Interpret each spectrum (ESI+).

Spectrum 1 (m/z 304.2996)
91.055, 0.463 = C7H7+
212.237, 0.265 = C14H30N+ (loss of C7H8)
304.300, 1.000 = C21H38N+ precursor
Interpretation: Benzododecinium, CCCCCCCCCCCC[N+](C)(C)Cc1ccccc1 or a close isomer (C21H38N, [M]+). Class: Benzene and substituted derivatives. Observed at 10.1 min.
Candidates for C21H38N [M]+, with the chance of each: 0.97 Benzododecinium, CCCCCCCCCCCC[N+](C)(C)Cc1ccccc1; 0.03 not listed

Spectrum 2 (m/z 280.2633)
79.055, 0.060 = C6H7+
81.070, 0.357 = C6H9+
83.086, 0.163 = C6H11+
91.055, 0.068 = C7H7+
93.070, 0.097 = C7H9+
95.086, 0.389 = C7H11+
97.102, 0.135 = C7H13+
105.070, 0.069 = C8H9+
107.086, 0.089 = C8H11+
109.101, 0.238 = C8H13+
119.086, 0.103 = C9H11+
121.101, 0.106 = C9H13+
123.117, 0.114 = C9H15+
133.101, 0.130 = C10H13+
135.117, 0.075 = C10H15+
147.117, 0.093 = C11H15+
149.023, 1.000
150.027, 0.998
161.132, 0.082
245.226, 0.190 = C18H29+ (loss of H2O + NH3)
263.237, 0.173 = C18H31O+ (loss of NH3)
280.263, 0.112 = C18H34NO+ precursor
Interpretation: Tentative composition C18H34NO+. Observed at 10.1 min.

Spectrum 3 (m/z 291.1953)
81.071, 0.121 = C6H9+
83.086, 0.080 = C6H11+
85.102, 0.489 = C6H13+
89.060, 0.721
93.070, 0.079 = C7H9+
95.086, 0.128 = C7H11+
107.086, 0.106 = C8H11+
109.101, 0.076 = C8H13+
119.086, 0.068 = C9H11+
121.101, 0.094 = C9H13+
133.086, 0.172
133.101, 0.078 = C10H13+
135.117, 0.080 = C10H15+
145.101, 0.070 = C11H13+
147.117, 0.065 = C11H15+
151.096, 0.314
171.117, 0.063 = C13H15+
203.089, 0.071
233.154, 0.072 = C15H21O2+ (loss of C3H6O)
249.185, 1.000 = C16H25O2+ (loss of C2H2O)
273.185, 0.075 = C18H25O2+ (loss of H2O)
291.197, 0.364 = C18H27O3+ precursor
Interpretation: Ion C18H27O3+, likely [M+H]+ of C18H26O3; structure open. Observed at 10.1 min.

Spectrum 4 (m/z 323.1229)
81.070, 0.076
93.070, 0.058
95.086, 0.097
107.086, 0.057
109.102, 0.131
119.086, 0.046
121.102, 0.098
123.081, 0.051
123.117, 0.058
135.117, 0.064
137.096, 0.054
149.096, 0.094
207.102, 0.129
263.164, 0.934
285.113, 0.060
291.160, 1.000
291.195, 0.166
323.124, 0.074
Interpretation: By mass alone: 149.096 C10H13O+, 137.096 C9H13O+, 135.117 C10H15+, 123.117 C9H15+, 123.081 C8H11O+, 121.102 C9H13+, 109.102 C8H13+, 107.086 C8H11+, 95.086 C7H11+, 93.070 C7H9+, 81.070 C6H9+. Observed at 10.1 min.

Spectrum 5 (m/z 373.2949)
81.070, 0.067 = C6H9+
85.102, 0.056 = C6H13+
93.070, 0.053 = C7H9+
95.086, 0.087 = C7H11+
107.086, 0.044 = C8H11+
109.101, 0.061 = C8H13+
113.096, 0.079 = C7H13O+
121.102, 0.063 = C9H13+
139.112, 0.056 = C9H15O+
147.117, 0.044 = C11H15+
165.127, 0.067 = C11H17O+
185.117, 0.087 = C10H17O3+
187.112, 1.000 = C13H15O+
189.113, 0.050 = C9H17O4+
199.112, 0.056
211.149, 0.049
253.195, 0.176
269.190, 0.088
277.216, 0.240 = C18H29O2+ (loss of C3H12O3)
295.227, 0.437 = C18H31O3+ (loss of C3H10O2)
337.274, 0.060 = C21H37O3+ (loss of 2 H2O)
Interpretation: Tentative composition C21H41O5+. This ion alone may not settle the call. Observed at 10.2 min.

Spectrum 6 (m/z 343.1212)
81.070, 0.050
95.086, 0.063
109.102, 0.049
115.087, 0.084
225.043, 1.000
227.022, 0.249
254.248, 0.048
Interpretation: Reads as siloxane background ion. Observed at 10.2 min.

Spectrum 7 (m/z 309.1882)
83.086, 0.070 = C6H11+
95.086, 0.043 = C7H11+
109.102, 0.057 = C8H13+
111.117, 1.000 = C8H15+
165.091, 0.064 = C10H13O2+
291.194, 0.106
309.185, 0.215
Interpretation: Tentative composition C18H29O2S+. This ion alone may not settle the call. Observed at 10.2 min.

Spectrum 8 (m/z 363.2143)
81.070, 0.186 = C6H9+
90.977, 0.756
93.070, 0.146 = C7H9+
95.086, 0.256 = C7H11+
105.070, 0.142 = C8H9+
107.086, 0.208 = C8H11+
109.102, 0.224 = C8H13+
111.081, 0.144 = C7H11O+
119.086, 0.168 = C9H11+
121.101, 0.239 = C9H13+
123.081, 0.146 = C8H11O+
127.112, 0.143 = C8H15O+
135.117, 0.165 = C10H15+
147.117, 0.231 = C11H15+
158.964, 0.300
275.235, 0.973 = C17H32NaO+ (loss of C2O4)
301.251, 0.162
305.033, 0.337
322.272, 0.386
328.259, 0.162
345.241, 1.000
363.213, 0.484 = C19H32NaO5+ precursor
Interpretation: Ion formula C19H32NaO5+; adduct and structure open. This ion alone may not settle the call. Observed at 10.2 min.

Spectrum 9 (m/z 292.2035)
98.001, 0.383
180.078, 1.000 = C6H15NO3P+
236.141, 0.138 = C10H23NO3P+ (loss of C4H8)
Interpretation: Ion C14H31NO3P+, likely [M+H]+ of C14H30NO3P; structure open. Observed at 10.2 min.
Candidates for C14H30NO3P [M+H]+, with the chance of each: 0.10 N-[bis[(2-methylpropan-2-yl)oxy]phosphoryl]cyclohexanamine, CC(C)(C)OP(=O)(NC1CCCCC1)OC(C)(C)C; 0.07 N-dibutoxyphosphorylcyclohexanamine, CCCCOP(=O)(NC1CCCCC1)OCCCC; 0.83 not listed

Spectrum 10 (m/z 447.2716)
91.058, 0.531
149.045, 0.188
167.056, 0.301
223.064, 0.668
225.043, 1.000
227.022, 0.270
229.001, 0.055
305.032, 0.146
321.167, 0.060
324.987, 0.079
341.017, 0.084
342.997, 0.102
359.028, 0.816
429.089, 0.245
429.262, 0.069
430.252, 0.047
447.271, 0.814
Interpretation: Reads as siloxane background ion. Observed at 10.2 min.

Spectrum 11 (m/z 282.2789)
81.070, 0.329 = C6H9+
83.086, 0.508 = C6H11+
93.070, 0.186 = C7H9+
95.086, 0.403 = C7H11+
97.065, 0.176 = C6H9O+
97.102, 0.548 = C7H13+
100.076, 0.166 = C5H10NO+
107.086, 0.181 = C8H11+
109.102, 0.265 = C8H13+
111.081, 0.192 = C7H11O+
111.117, 0.257 = C8H15+
114.092, 0.204 = C6H12NO+
121.101, 0.309 = C9H13+
125.096, 0.124 = C8H13O+
135.117, 0.344 = C10H15+
149.133, 0.272 = C11H17+
163.148, 0.155
176.079, 0.168
247.242, 0.489 = C18H31+ (loss of H2O + NH3)
264.146, 0.229
265.252, 0.375 = C18H33O+ (loss of NH3)
282.279, 1.000 = C18H36NO+ precursor
Interpretation: Tentatively the lipid FA 18:1 amide (C18H35NO, [M+H]+). Observed at 10.3 min.

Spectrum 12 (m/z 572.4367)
85.102, 0.227 = C6H13+
87.045, 0.077 = C4H7O2+
89.060, 1.000 = C4H9O2+
117.091, 0.081 = C6H13O2+
133.086, 0.586 = C6H13O3+
177.112, 0.148 = C8H17O4+
229.216, 0.063 = C14H29O2+
555.411, 0.064 = C28H59O10+ (loss of NH3)
Interpretation: [M+NH4]+ of C28H58O10; a weak lead is CCCCCCCCCCOCCOCCOCCOCCOCCOCCOCCOCCOCCO or something close to it. Class: Organooxygen compounds. Observed at 10.3 min.
Candidates for C28H58O10 [M+NH4]+, with the chance of each: 0.52 CCCCCCCCCCOCCOCCOCCOCCOCCOCCOCCOCCOCCO; 0.04 CC(C)CCCCCCCOCCOCCOCCOCCOCCOCCOCCOCCOCCO; 0.44 not listed

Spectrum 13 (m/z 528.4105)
85.102, 0.223 = C6H13+
87.045, 0.057 = C4H7O2+
89.060, 1.000 = C4H9O2+
117.091, 0.076 = C6H13O2+
133.086, 0.563 = C6H13O3+
177.112, 0.161 = C8H17O4+
229.216, 0.078 = C14H29O2+
273.243, 0.046 = C16H33O3+
371.228, 0.053 = C16H35O9+
511.384, 0.102 = C26H55O9+ (loss of NH3)
Interpretation: [M+NH4]+ of C26H54O9; a weak lead is CCCCCCCCCCOCCOCCOCCOCCOCCOCCOCCOCCO or something close to it. Observed at 10.3 min.
Candidates for C26H54O9 [M+NH4]+, with the chance of each: 0.70 CCCCCCCCCCOCCOCCOCCOCCOCCOCCOCCOCCO; 0.30 not listed

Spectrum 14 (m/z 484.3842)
85.102, 0.237 = C6H13+
87.045, 0.042 = C4H7O2+
89.060, 1.000 = C4H9O2+
117.091, 0.055 = C6H13O2+
133.086, 0.542 = C6H13O3+
177.112, 0.154 = C8H17O4+
229.216, 0.080 = C14H29O2+
273.242, 0.053
327.201, 0.079 = C14H31O8+
467.358, 0.137 = C24H51O8+ (loss of NH3)
Interpretation: [M+NH4]+ of C24H50O8; a weak lead is CCCCCCCCCCOCCOCCOCCOCCOCCOCCOCCO or something close to it. Class: Organooxygen compounds. Observed at 10.3 min.
Candidates for C24H50O8 [M+NH4]+, with the chance of each: 0.66 CCCCCCCCCCOCCOCCOCCOCCOCCOCCOCCO; 0.34 not listed

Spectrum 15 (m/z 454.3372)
85.102, 0.240 = C6H13+
87.045, 0.169 = C4H7O2+
89.060, 0.519 = C4H9O2+
103.039, 1.000 = C4H7O3+
103.076, 0.289 = C5H11O2+
131.070, 0.086 = C6H11O3+
133.086, 0.160 = C6H13O3+
147.065, 0.096 = C6H11O4+
147.102, 0.234 = C7H15O3+
163.096, 0.044 = C7H15O4+
165.112, 0.051 = C7H17O4+
175.096, 0.042 = C8H15O4+
177.112, 0.074 = C8H17O4+
229.216, 0.116 = C14H29O2+
251.149, 0.061 = C11H23O6+
297.154, 0.098 = C12H25O8+
437.309, 0.073
Interpretation: [M+NH4]+ of C22H44O8; a weak lead is CCCCCCCCCCOCCOCCOCCOCCOCCOCC(=O)O or something close to it. Class: Carboxylic acids and derivatives. Observed at 10.3 min.
Candidates for C22H44O8 [M+NH4]+, with the chance of each: 0.55 CCCCCCCCCCOCCOCCOCCOCCOCCOCC(=O)O; 0.45 not listed

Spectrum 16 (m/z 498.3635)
85.102, 0.237 = C6H13+
87.045, 0.213 = C4H7O2+
89.060, 0.629 = C4H9O2+
97.102, 0.078 = C7H13+
101.097, 0.084 = C6H13O+
103.039, 1.000 = C4H7O3+
103.076, 0.262 = C5H11O2+
115.076, 0.065 = C6H11O2+
115.112, 0.401 = C7H15O+
117.091, 0.448 = C6H13O2+
131.070, 0.073 = C6H11O3+
133.086, 0.281 = C6H13O3+
147.065, 0.115 = C6H11O4+
147.102, 0.067 = C7H15O3+
173.154, 0.933 = C10H21O2+
175.133, 0.078 = C9H19O3+
177.112, 0.077 = C8H17O4+
229.216, 0.088 = C14H29O2+
231.195, 0.071 = C13H27O3+
235.118, 0.070 = C10H19O6+
273.242, 0.059 = C16H33O3+
341.182, 0.062 = C14H29O9+
Interpretation: [M+NH4]+ of C24H48O9; a weak lead is CCCCCCCCCCOCCOCCOCCOCCOCCOCCOCC(=O)O or something close to it. Observed at 10.3 min.
Candidates for C24H48O9 [M+NH4]+, with the chance of each: 0.64 CCCCCCCCCCOCCOCCOCCOCCOCCOCCOCC(=O)O; 0.36 not listed

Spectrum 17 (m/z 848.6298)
87.045, 0.108 = C4H7O2+
89.060, 0.309 = C4H9O2+ (*COC(C)CO)
97.065, 0.051 = C6H9O+
99.081, 0.075 = C6H11O+
101.096, 0.069 = C6H13O+
105.070, 0.414 = C8H9+
115.076, 0.290 = C6H11O2+
117.091, 1.000 = C6H13O2+
121.065, 0.078 = C8H9O+
131.086, 0.051 = C10H11+
133.086, 0.204 = C6H13O3+
147.080, 0.279 = C10H11O+
149.096, 0.056 = C10H13O+
157.123, 0.057 = C9H17O2+
175.133, 0.385 = C9H19O3+
225.127, 0.133 = C16H17O+
233.175, 0.170 = C12H25O4+
Interpretation: Likely CC(O)COC(C)COC(C)COC(C)COC(C)COC(C)COC(C)COC(C)COC(C)COC(C)COC(C)COC(C)COC(C)COC(C)CO (C42H86O15, [M+NH4]+). Class: Organooxygen compounds. Observed at 10.3 min.
Candidates for C42H86O15 [M+NH4]+, with the chance of each: 0.73 CC(O)COC(C)COC(C)COC(C)COC(C)COC(C)COC(C)COC(C)COC(C)COC(C)COC(C)COC(C)COC(C)COC(C)CO; 0.05 OCCCOCCCOCCCOCCCOCCCOCCCOCCCOCCCOCCCOCCCOCCCOCCCOCCCOCCCO; 0.22 not listed

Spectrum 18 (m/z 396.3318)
85.102, 0.224 = C6H13+
89.060, 1.000 = C4H9O2+
133.086, 0.547 = C6H13O3+
151.097, 0.043 = C6H15O4+
177.112, 0.096 = C8H17O4+
229.216, 0.063
239.149, 0.210 = C10H23O6+
379.305, 0.289 = C20H43O6+ (loss of NH3)
Interpretation: [M+NH4]+ of C20H42O6; a weak lead is 2-[2-[2-[2-(2-decoxyethoxy)ethoxy]ethoxy]ethoxy]ethanol, CCCCCCCCCCOCCOCCOCCOCCOCCO or something close to it. Class: Organooxygen compounds. Observed at 10.3 min.
Candidates for C20H42O6 [M+NH4]+, with the chance of each: 0.51 2-[2-[2-[2-(2-decoxyethoxy)ethoxy]ethoxy]ethoxy]ethanol, CCCCCCCCCCOCCOCCOCCOCCOCCO; 0.06 CCCCC(C)CCCCOCCOCCOCCOCCOCCO; 0.05 CCCCCCC(C)CCOCCOCCOCCOCCOCCO; 0.04 CC(C)CCCCCCCOCCOCCOCCOCCOCCO; 0.04 CCCCCC(C)CCCOCCOCCOCCOCCOCCO; 0.30 not listed

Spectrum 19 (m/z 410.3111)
83.086, 0.219 = C6H11+
85.102, 0.429 = C6H13+
87.045, 0.275 = C4H7O2+
89.060, 1.000 = C4H9O2+
93.070, 0.131 = C7H9+
95.086, 0.167 = C7H11+
103.039, 0.909 = C4H7O3+
103.076, 0.657 = C5H11O2+
107.086, 0.125 = C8H11+
109.102, 0.140 = C8H13+
119.086, 0.146 = C9H11+
121.086, 0.145 = C5H13O3+
133.086, 0.642 = C6H13O3+
133.101, 0.108 = C10H13+
173.154, 0.134 = C10H21O2+
207.123, 0.182 = C9H19O5+
239.148, 0.238 = C10H23O6+
245.226, 0.112 = C18H29+
253.128, 0.131 = C10H21O7+
328.193, 0.123
392.331, 0.450
393.321, 0.243
Interpretation: [M+NH4]+ of C20H40O7; a weak lead is 2-[2-[2-[2-(2-decoxyethoxy)ethoxy]ethoxy]ethoxy]acetic acid, CCCCCCCCCCOCCOCCOCCOCCOCC(=O)O or something close to it. Class: Carboxylic acids and derivatives. A better scan would help confirm this. Observed at 10.3 min.
Candidates for C20H40O7 [M+NH4]+, with the chance of each: 0.56 2-[2-[2-[2-(2-decoxyethoxy)ethoxy]ethoxy]ethoxy]acetic acid, CCCCCCCCCCOCCOCCOCCOCCOCC(=O)O; 0.44 not listed

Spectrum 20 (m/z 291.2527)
85.102, 0.231 = C6H13+
89.060, 1.000
107.071, 0.050 = C4H11O3+
133.086, 0.190
151.097, 0.296 = C6H15O4+
189.073, 0.051
203.089, 0.056
217.105, 0.055
Interpretation: [M+H]+ of C16H34O4; a weak lead is 2-[2-(2-decoxyethoxy)ethoxy]ethanol, CCCCCCCCCCOCCOCCOCCO or something close to it. Class: Organooxygen compounds. Observed at 10.4 min.
Candidates for C16H34O4 [M+H]+, with the chance of each: 0.55 2-[2-(2-decoxyethoxy)ethoxy]ethanol, CCCCCCCCCCOCCOCCOCCO; 0.07 2-[2-[2-(8-methylnonoxy)ethoxy]ethoxy]ethanol, CC(C)CCCCCCCOCCOCCOCCO; 0.03 2-[2-[2-(3-methylnonoxy)ethoxy]ethoxy]ethanol, CCCCCCC(C)CCOCCOCCOCCO; 0.03 2-[2-[2-(7-methylnonoxy)ethoxy]ethoxy]ethanol, CCC(C)CCCCCCOCCOCCOCCO; 0.32 not listed

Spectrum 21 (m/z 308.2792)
85.102, 0.207 = C6H13+
89.060, 1.000
107.071, 0.061 = C4H11O3+
133.086, 0.284
151.097, 0.825 = C6H15O4+
291.253, 0.236 = C16H35O4+ (loss of NH3)
Interpretation: [M+NH4]+ of C16H34O4; a weak lead is 2-[2-(2-decoxyethoxy)ethoxy]ethanol, CCCCCCCCCCOCCOCCOCCO or something close to it. Class: Organooxygen compounds. Observed at 10.4 min.
Candidates for C16H34O4 [M+NH4]+, with the chance of each: 0.56 2-[2-(2-decoxyethoxy)ethoxy]ethanol, CCCCCCCCCCOCCOCCOCCO; 0.11 2-[2-[2-(8-methylnonoxy)ethoxy]ethoxy]ethanol, CC(C)CCCCCCCOCCOCCOCCO; 0.33 not listed

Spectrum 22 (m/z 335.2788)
81.070, 0.646 = C6H9+
83.086, 0.484 = C6H11+
85.102, 0.286 = C6H13+
89.060, 0.825
91.055, 0.271 = C7H7+
92.058, 0.295
93.070, 0.307 = C7H9+
95.086, 1.000 = C7H11+
105.070, 0.330 = C8H9+
107.086, 0.501 = C8H11+
109.065, 0.284 = C7H9O+
109.101, 0.657 = C8H13+
119.086, 0.259 = C9H11+
121.102, 0.476 = C9H13+
123.081, 0.286 = C8H11O+
123.117, 0.268 = C9H15+
135.117, 0.398 = C10H15+
242.275, 0.272
246.229, 0.494
264.241, 0.386
281.267, 0.400
317.211, 0.343
Interpretation: Ion C18H39O5+, likely [M+H]+ of C18H38O5; structure open. Class: Organooxygen compounds. A better scan would help confirm this. Observed at 10.4 min.
Candidates for C18H38O5 [M+H]+, with the chance of each: 0.23 2-[2-[2-(2-decoxyethoxy)ethoxy]ethoxy]ethanol, CCCCCCCCCCOCCOCCOCCOCCO; 0.77 not listed

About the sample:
Source given for the study: environmental samples
Instrument: Q Exactive
Run details: method: C18 reverse phase, Q Exactive; setting: reef; material: seawater dissolved organic matter; extract: solid phase extraction (PPL), methanol elution; depth (m): 10
Project: DOM samples from Aruba 2019
